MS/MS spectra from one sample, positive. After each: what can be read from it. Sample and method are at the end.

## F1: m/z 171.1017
large, over 50%: 100.112; 111.081 [C7H11O+]; 113.060 [C6H9O2+]; 142.147. medium, 15 to 50%: 55.055 [C4H7+]; 69.070 [C5H9+]; 83.086 [C6H11+]; 85.065 [C5H9O+]; 93.070 [C7H9+]; 97.065 [C6H9O+]; 111.044 [C6H7O2+]; 113.108; 125.096 [C8H13O+]. small, up to 15%: 57.034 [C3H5O+]; 59.050 [C3H7O+]; 67.055 [C5H7+]; 69.034 [C4H5O+]; 71.049 [C4H7O+]; 72.045; 72.081; 79.054 [C6H7+]; 81.070 [C6H9+]; 86.097; 89.071; 95.049 [C6H7O+]; 95.086 [C7H11+]; 97.101 [C7H13+]; 101.060 [C5H9O2+]; 101.116; 107.086 [C8H11+]; 109.065 [C7H9O+]; 112.084; 143.107 [C8H15O2+]; 143.150; 153.091 [C9H13O2+]; 171.102 [C9H15O3+ (precursor)].
-> C9H15O3+; most likely C9H14O3 as [M+H]+. No structure assigned. (p = 0.74). It comes off at 3.7 min.

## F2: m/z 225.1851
large, over 50%: 149.133 [C11H17+]. medium, 15 to 50%: 107.086 [C8H11+]; 109.101 [C8H13+]; 119.086 [C9H11+]; 121.101. small, up to 15%: 55.055 [C4H7+]; 67.055 [C5H7+]; 69.070 [C5H9+]; 81.070 [C6H9+]; 83.086 [C6H11+]; 85.065 [C5H9O+]; 90.977; 93.070 [C7H9+]; 95.086 [C7H11+]; 100.112; 109.065 [C7H9O+]; 111.081 [C7H11O+]; 113.060 [C6H9O2+]; 123.081; 123.117 [C9H15+]; 133.102; 147.117 [C11H15+]; 149.096; 150.136; 161.133 [C12H17+]; 163.148 [C12H19+]; 169.086; 180.175; 189.164 [C14H21+].
-> C14H25O2+; most likely C14H24O2 as [M+H]+. No structure assigned. (p = 0.90). It comes off at 3.8 min.

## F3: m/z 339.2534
large, over 50%: 95.086 [C7H11+]; 109.101 [C8H13+]; 121.101; 321.243 [C20H33O3+]. medium, 15 to 50%: 69.070 [C5H9+]; 81.070 [C6H9+]; 83.086 [C6H11+]; 89.060; 90.977; 97.065 [C6H9O+]; 107.086 [C8H11+]; 114.091; 119.086 [C9H11+]; 123.081; 123.117 [C9H15+]; 125.096 [C8H13O+]; 133.102 [C10H13+]; 135.117 [C10H15+]; 137.096; 137.133 [C10H17+]; 139.076 [C8H11O2+]; 149.133 [C11H17+]; 151.148 [C11H19+]; 173.133 [C13H17+]; 295.227 [C18H31O3+]; 339.251 [C20H35O4+ (precursor)]. small, up to 15%: 80.948; 109.065 [C7H9O+]; 111.081 [C7H11O+]; 111.117 [C8H15+]; 123.042; 139.112 [C9H15O+]; 147.117 [C11H15+]; 179.107 [C11H15O2+]; 217.195 [C16H25+]; 303.232 [C20H31O2+].
-> C20H35O4+; most likely C20H34O4 as [M+H]+. No structure assigned. (p = 0.79). It comes off at 5.0 min.

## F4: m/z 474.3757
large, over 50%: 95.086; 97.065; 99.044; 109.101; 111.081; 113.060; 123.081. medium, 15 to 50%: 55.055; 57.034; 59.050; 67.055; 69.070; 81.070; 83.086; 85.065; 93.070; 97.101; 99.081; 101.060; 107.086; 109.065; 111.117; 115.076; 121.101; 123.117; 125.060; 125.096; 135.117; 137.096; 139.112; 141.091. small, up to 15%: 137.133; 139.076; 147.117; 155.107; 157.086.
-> Low-mass fragments fit 157.086 C8H13O3+, 155.107 C9H15O2+, 147.117 C11H15+, 141.091 C8H13O2+, 139.112 C9H15O+, 139.076 C8H11O2+, 137.133 C10H17+, 135.117 C10H15+, 125.096 C8H13O+, 125.060 C7H9O2+, 123.117 C9H15+, 115.076 C6H11O2+, 113.060 C6H9O2+, 111.117 C8H15+, 111.081 C7H11O+, 109.101 C8H13+, 109.065 C7H9O+, 107.086 C8H11+, 101.060 C5H9O2+, 99.081 C6H11O+, 99.044 C5H7O2+, 97.101 C7H13+, 97.065 C6H9O+, 95.086 C7H11+, 93.070 C7H9+, 85.065 C5H9O+, 83.086 C6H11+, 81.070 C6H9+, 69.070 C5H9+, 67.055 C5H7+, 59.050 C3H7O+, 57.034 C3H5O+, 55.055 C4H7+. It comes off at 5.3 min.

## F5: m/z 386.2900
large, over 50%: 69.070 [C5H9+]; 83.086 [C6H11+]; 95.086 [C7H11+]; 109.101 [C8H13+]; 123.117 [C9H15+]. medium, 15 to 50%: 55.055 [C4H7+]; 57.070 [C4H9+]; 67.055 [C5H7+]; 81.070 [C6H9+]; 97.065 [C6H9O+]; 97.101 [C7H13+]; 99.044 [C5H7O2+]; 99.080 [C6H11O+]; 107.086 [C8H11+]; 111.081 [C7H11O+]; 111.117 [C8H15+]; 113.060 [C6H9O2+]; 119.086 [C9H11+]; 121.101; 123.081; 125.097 [C8H13O+]; 125.133 [C9H17+]; 127.112 [C8H15O+]; 133.102 [C10H13+]; 135.117 [C10H15+]; 137.096; 137.133 [C10H17+]; 141.091 [C8H13O2+]; 149.133 [C11H17+]; 151.148 [C11H19+]; 155.107 [C9H15O2+]; 175.148 [C13H19+]. small, up to 15%: 101.060 [C5H9O2+]; 147.117 [C11H15+]; 163.148 [C12H19+]; 193.159 [C13H21O+].
-> C21H40NO5+; most likely C21H36O5 as [M+NH4]+. No structure assigned. (p = 0.72). It comes off at 5.4 min.
Structure candidates for C21H36O5 [M+NH4]+, most likely first: CCC1OC(=O)C(C)C(O)C(C)C(O)C(C)CC(C)C(=O)C(C)=CC1C: 16%; other: 84%

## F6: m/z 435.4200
large, over 50%: 109.101 [C8H13+]. medium, 15 to 50%: 69.070 [C5H9+]; 71.086 [C5H11+]; 81.070 [C6H9+]; 83.086 [C6H11+]; 95.086 [C7H11+]; 123.117 [C9H15+]; 149.023; 151.149 [C11H19+]. small, up to 15%: 57.070 [C4H9+]; 67.055 [C5H7+]; 68.950; 89.060; 91.889; 97.101 [C7H13+]; 108.922; 121.101; 137.133 [C10H17+]; 181.064; 183.037; 219.871; 359.896; 393.296.
-> C29H55O2+; most likely C29H54O2 as [M+H]+. No structure assigned. (p = 0.72). It comes off at 7.5 min.

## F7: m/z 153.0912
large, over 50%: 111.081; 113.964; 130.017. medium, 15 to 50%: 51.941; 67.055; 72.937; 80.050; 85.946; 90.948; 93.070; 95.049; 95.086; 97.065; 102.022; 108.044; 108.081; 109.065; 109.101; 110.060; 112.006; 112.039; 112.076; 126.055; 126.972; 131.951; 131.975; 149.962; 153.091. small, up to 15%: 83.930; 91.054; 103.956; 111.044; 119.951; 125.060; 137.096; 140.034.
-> C9H13O2+; most likely C9H12O2 as [M+H]+. No structure assigned. Much of the strong signal is not assigned to this ion. It comes off at 9.0 min.

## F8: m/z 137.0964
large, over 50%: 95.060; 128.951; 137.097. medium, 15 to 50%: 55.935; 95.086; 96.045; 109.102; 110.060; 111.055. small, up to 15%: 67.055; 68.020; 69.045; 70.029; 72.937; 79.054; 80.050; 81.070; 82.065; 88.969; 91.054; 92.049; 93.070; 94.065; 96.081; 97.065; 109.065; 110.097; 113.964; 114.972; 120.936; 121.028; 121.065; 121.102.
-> Best ion formula, uncertain: C9H13O+. Another ion of the same compound would help confirm this. It comes off at 9.0 min.

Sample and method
Organism or sample type: Mus musculus
MS platform: Q Exactive
Material: feces
Treatment: mono-colonized with Prevotella copri
Project: Mono-Colonized GF Reporter Mice
Tags: Germ-free, Mouse
